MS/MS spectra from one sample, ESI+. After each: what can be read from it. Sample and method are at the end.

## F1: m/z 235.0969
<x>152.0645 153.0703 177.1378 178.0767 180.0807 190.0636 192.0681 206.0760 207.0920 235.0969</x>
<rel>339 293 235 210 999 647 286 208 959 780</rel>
Ion C14H11N4+, likely [M+H]+ of C14H10N4; structure open. It comes off at 154 s.

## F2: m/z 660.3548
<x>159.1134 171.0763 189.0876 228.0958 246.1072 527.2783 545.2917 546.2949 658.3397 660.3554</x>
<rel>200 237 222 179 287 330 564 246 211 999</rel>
Best ion formula, uncertain: C28H50N7O11+. This spectrum alone may not be enough to confirm it. It comes off at 157 s.
Peaks: 660.3554 = C28H50N7O11+ (precursor); 246.1072 = C9H16N3O5+; 171.0763 = C7H11N2O3+; 159.1134 = C7H15N2O2+

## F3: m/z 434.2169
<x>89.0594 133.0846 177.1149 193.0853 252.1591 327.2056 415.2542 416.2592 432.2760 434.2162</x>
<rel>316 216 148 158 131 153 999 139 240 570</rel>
By mass alone: 89.0594 C4H9O2+. Often a marker: 89.0594 (polyethylene glycol unit); isomers are possible. It comes off at 162 s.

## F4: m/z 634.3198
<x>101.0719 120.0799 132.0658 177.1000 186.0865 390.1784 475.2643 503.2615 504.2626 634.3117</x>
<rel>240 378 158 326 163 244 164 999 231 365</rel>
By mass alone: 132.0658 C5H10NO3+, 120.0799 C8H10N+. Often a marker: 120.0799 (phenylalanine immonium); isomers are possible. It comes off at 165 s.

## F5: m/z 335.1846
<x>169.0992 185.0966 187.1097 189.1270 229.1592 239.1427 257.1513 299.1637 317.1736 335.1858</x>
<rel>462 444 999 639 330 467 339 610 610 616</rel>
Mass differences fit H2O to 317.1736, 2 H2O to 299.1637, C6H10O4 to 189.1270. It comes off at 179 s.

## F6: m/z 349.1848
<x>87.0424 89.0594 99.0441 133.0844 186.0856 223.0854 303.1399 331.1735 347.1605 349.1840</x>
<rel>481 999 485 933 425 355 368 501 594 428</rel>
Mass differences fit H2O to 331.1735. By mass alone: 89.0594 C4H9O2+. Often a marker: 89.0594 (polyethylene glycol unit); isomers are possible. It comes off at 181 s.

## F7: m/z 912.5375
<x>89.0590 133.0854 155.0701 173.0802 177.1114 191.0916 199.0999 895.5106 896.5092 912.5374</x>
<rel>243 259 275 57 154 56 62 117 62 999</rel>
Mass differences fit NH3 to 895.5106. By mass alone: 89.0590 C4H9O2+. Often a marker: 89.0590 (polyethylene glycol unit); isomers are possible. It comes off at 198 s.

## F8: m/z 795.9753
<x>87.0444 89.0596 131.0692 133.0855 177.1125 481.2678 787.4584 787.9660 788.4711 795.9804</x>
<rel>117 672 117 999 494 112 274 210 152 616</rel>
By mass alone: 89.0596 C4H9O2+, 87.0444 C4H7O2+. Often a marker: 89.0596 (polyethylene glycol unit); isomers are possible. It comes off at 217 s.

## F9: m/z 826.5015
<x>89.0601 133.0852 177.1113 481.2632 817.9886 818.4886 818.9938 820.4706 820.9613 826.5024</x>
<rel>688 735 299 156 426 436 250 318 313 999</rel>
By mass alone: 89.0601 C4H9O2+. Often a marker: 89.0601 (polyethylene glycol unit); isomers are possible. It comes off at 219 s.

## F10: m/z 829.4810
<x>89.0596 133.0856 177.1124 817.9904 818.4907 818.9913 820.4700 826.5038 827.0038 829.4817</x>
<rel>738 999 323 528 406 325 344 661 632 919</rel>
By mass alone: 89.0596 C4H9O2+. Often a marker: 89.0596 (polyethylene glycol unit); isomers are possible. It comes off at 219 s.

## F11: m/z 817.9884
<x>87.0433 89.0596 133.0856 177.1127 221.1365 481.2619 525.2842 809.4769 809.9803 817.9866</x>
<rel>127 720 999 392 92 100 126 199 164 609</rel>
By mass alone: 89.0596 C4H9O2+, 87.0433 C4H7O2+. Often a marker: 89.0596 (polyethylene glycol unit); isomers are possible. It comes off at 219 s.

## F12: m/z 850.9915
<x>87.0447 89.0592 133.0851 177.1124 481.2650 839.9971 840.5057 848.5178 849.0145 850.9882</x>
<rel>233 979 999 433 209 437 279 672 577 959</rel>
By mass alone: 89.0592 C4H9O2+, 87.0447 C4H7O2+. Often a marker: 89.0592 (polyethylene glycol unit); isomers are possible. It comes off at 220 s.

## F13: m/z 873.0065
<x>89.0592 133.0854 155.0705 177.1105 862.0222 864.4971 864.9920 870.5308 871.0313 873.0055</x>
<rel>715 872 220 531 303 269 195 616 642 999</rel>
By mass alone: 155.0705 C8H11O3+, 89.0592 C4H9O2+. Often a marker: 89.0592 (polyethylene glycol unit); isomers are possible. It comes off at 221 s.

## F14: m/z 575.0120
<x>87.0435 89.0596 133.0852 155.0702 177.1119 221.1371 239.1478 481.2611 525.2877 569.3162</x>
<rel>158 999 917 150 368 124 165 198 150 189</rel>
By mass alone: 155.0702 C8H11O3+, 89.0596 C4H9O2+, 87.0435 C4H7O2+. Often a marker: 89.0596 (polyethylene glycol unit); isomers are possible. It comes off at 221 s.

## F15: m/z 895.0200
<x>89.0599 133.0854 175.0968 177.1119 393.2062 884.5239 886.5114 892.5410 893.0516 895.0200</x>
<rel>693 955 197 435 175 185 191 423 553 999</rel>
By mass alone: 89.0599 C4H9O2+. Often a marker: 89.0599 (polyethylene glycol unit); isomers are possible. It comes off at 223 s.

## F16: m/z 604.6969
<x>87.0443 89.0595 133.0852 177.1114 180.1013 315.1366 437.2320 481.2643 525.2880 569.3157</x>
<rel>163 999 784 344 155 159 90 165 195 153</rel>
By mass alone: 89.0595 C4H9O2+, 87.0443 C4H7O2+. Often a marker: 89.0595 (polyethylene glycol unit); isomers are possible. It comes off at 224 s.

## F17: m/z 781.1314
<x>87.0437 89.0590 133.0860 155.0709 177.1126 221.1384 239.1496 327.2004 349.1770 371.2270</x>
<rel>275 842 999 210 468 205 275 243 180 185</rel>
By mass alone: 133.0860 C6H13O3+, 89.0590 C4H9O2+, 87.0437 C4H7O2+. Often a marker: 133.0860 (polyethylene glycol unit), 89.0590 (polyethylene glycol unit); isomers are possible. It comes off at 225 s.

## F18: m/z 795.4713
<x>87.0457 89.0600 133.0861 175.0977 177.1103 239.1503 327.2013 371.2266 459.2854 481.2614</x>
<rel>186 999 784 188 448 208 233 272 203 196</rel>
By mass alone: 133.0861 C6H13O3+, 89.0600 C4H9O2+. Often a marker: 133.0861 (polyethylene glycol unit), 89.0600 (polyethylene glycol unit); isomers are possible. It comes off at 226 s.

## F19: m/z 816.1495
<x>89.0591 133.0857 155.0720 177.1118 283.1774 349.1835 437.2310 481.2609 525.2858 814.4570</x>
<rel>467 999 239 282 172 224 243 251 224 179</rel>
By mass alone: 89.0591 C4H9O2+. Often a marker: 89.0591 (polyethylene glycol unit); isomers are possible. It comes off at 227 s.

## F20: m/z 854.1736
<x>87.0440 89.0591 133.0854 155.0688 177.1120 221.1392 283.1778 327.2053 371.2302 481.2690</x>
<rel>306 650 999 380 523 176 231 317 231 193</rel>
By mass alone: 89.0591 C4H9O2+, 87.0440 C4H7O2+. Often a marker: 89.0591 (polyethylene glycol unit); isomers are possible. It comes off at 229 s.

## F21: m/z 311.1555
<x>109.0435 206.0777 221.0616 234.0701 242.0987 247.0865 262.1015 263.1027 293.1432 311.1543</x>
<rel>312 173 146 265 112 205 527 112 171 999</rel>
Tentatively N-desmethyl-citalopram, CNCCCC1(c2ccc(F)cc2)OCc2cc(C#N)ccc21 (C19H19FN2O, [M+H]+). It comes off at 232 s.

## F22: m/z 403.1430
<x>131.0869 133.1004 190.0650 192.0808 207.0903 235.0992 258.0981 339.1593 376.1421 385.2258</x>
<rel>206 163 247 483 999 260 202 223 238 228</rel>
Tentatively Losartan Carboxaldehyde, CCCCc1nc(Cl)c(C=O)n1Cc1ccc(-c2ccccc2-c2nn[nH]n2)cc1 (C22H21ClN6O, [M+H-H2O]+). It comes off at 234 s.
Ranked candidates for C22H21ClN6O [M+H-H2O]+: 58% Losartan Carboxaldehyde, CCCCc1nc(Cl)c(C=O)n1Cc1ccc(-c2ccccc2-c2nn[nH]n2)cc1; 42% none of these
Peaks: 339.1593 = C22H19N4+ (loss of HClN2); 207.0903 = C14H11N2+; 192.0808 = C14H10N+; 190.0650 = C14H8N+; 133.1004 = C10H13+

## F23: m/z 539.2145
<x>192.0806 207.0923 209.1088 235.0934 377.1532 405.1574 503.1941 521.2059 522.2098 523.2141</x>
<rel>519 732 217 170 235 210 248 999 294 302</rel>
Ranked ion formulas (unconfirmed): C24H35N4O8S+ (87% of fragment height). Mass differences fit H2O to 521.2059, 2 H2O to 503.1941. It comes off at 238 s.

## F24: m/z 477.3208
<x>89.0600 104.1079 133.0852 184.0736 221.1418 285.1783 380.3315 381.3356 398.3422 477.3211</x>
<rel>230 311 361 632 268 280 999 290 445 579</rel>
By mass alone: 89.0600 C4H9O2+. Often a marker: 89.0600 (polyethylene glycol unit); isomers are possible. It comes off at 238 s.

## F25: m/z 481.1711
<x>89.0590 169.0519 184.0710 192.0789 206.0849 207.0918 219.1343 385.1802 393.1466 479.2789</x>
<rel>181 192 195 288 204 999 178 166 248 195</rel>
By mass alone: 89.0590 C4H9O2+. Often a marker: 89.0590 (polyethylene glycol unit); isomers are possible. It comes off at 247 s.

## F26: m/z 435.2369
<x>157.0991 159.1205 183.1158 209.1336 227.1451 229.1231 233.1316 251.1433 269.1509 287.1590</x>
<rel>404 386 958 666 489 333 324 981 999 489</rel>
Unknown. It comes off at 250 s.

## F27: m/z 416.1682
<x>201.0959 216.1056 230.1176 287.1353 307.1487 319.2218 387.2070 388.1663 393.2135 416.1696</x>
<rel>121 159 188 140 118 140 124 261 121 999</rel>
Composition C21H23N5NaO3+; not identified further. This ion alone may not settle the call. It comes off at 271 s.

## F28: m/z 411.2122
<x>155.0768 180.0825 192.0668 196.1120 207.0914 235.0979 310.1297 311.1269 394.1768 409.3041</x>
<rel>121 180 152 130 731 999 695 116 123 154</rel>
Best ion formula, uncertain: C21H27N6O3+. This ion alone may not settle the call. It comes off at 271 s.
Peaks: 311.1269 = C20H15N4+; 310.1297 = C16H16N5O2+; 235.0979 = C14H11N4+; 207.0914 = C14H11N2+; 196.1120 = C14H14N+; 192.0668 = C13H8N2+•

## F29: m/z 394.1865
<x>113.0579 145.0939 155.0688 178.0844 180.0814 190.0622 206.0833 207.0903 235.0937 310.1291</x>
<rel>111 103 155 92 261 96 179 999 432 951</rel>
Best ion formula, uncertain: C21H24N5O3+. It comes off at 272 s.
Ranked candidates for C21H23N5O3 [M+H]+: 31% CCCCC(=O)N(CC(=O)O)Cc1ccc(-c2ccccc2-c2nn[nH]n2)cc1; 5% CCCC(=O)N(Cc1ccc(-c2ccccc2)c(-c2nn[nH]n2)c1)C(C)C(=O)O; 64% none of these
Peaks: 310.1291 = C16H16N5O2+ (loss of C5H8O); 235.0937 = C11H13N3O3+•; 207.0903 = C14H11N2+; 206.0833 = C14H10N2+•; 180.0814 = C13H10N+

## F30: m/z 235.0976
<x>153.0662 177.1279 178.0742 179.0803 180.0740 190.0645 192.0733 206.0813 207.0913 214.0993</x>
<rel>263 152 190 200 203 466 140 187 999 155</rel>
Ion C14H11N4+, likely [M+H]+ of C14H10N4; structure open. Much of the strong signal is not assigned to this ion. It comes off at 277 s.

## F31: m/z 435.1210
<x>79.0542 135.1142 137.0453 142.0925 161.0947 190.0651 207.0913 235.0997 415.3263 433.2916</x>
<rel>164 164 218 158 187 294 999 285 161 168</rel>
By mass alone: 79.0542 C6H7+. It comes off at 289 s.

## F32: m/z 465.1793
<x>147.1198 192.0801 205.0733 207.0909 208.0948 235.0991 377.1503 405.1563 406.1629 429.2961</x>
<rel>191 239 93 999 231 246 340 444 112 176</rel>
Likely CCCCc1nc(Cl)c(COC(C)=O)n1Cc1ccc(-c2ccccc2-c2nn[nH]n2)cc1 (C24H25ClN6O2, [M+H]+). It comes off at 296 s.
Ranked candidates for C24H25ClN6O2 [M+H]+: 84% CCCCc1nc(Cl)c(COC(C)=O)n1Cc1ccc(-c2ccccc2-c2nn[nH]n2)cc1; 16% none of these
Peaks: 406.1629 = C22H23ClN6+•; 405.1563 = C22H22ClN6+ (loss of C2H4O2); 377.1503 = C22H22ClN4+ (loss of C2H4N2O2); 235.0991 = C13H16ClN2+; 207.0909 = C14H11N2+; 205.0733 = C8H14ClN2O2+; 192.0801 = C14H10N+

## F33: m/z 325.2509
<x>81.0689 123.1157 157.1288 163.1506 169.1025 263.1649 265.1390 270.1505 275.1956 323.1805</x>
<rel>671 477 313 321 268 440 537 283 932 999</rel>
Best ion formula, uncertain: C23H33O+. May be an in-source fragment. It comes off at 303 s.

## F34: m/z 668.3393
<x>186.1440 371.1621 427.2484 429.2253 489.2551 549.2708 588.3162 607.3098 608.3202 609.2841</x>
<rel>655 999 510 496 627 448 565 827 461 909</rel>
Mass differences fit C2H4O2 to 608.3202. It comes off at 338 s.

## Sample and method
Sample origin: Homo sapiens
Instrument: maXis impact HD
Method: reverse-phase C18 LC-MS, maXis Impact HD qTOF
Material: stool (fecal swab)
Extract: 90% ethanol-water
Data set: American Gut Phase 1 - Metabolomics
Keywords: human, stool, fecal, metabolome
